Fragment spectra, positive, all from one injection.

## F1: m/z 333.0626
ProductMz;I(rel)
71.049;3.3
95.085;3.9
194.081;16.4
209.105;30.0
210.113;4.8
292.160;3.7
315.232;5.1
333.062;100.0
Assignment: Ion formula C12H14N4NaO4S+; adduct and structure open. Another ion of the same compound would help confirm this. Elutes at 3.8 min.

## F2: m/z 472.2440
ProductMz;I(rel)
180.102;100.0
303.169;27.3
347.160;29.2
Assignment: Tentative formulas, best first: C25H34N3O6+, score 0.42. Elutes at 3.8 min.

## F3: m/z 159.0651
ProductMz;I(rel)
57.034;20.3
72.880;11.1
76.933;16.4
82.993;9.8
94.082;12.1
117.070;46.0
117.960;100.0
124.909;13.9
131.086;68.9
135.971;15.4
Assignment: Likely inorganic or metal-containing ion. This scan alone may not settle the call. Estimated probability 0.78. Elutes at 3.8 min.

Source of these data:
Source: Rattus
MS platform: Q Exactive
Preparation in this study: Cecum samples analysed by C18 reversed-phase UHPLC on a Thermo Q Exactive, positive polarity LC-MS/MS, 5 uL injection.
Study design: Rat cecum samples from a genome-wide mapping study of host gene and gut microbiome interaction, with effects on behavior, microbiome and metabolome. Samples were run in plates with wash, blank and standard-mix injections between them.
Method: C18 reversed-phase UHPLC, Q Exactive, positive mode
Material: cecum
Dataset: SEED - Rat Cecum
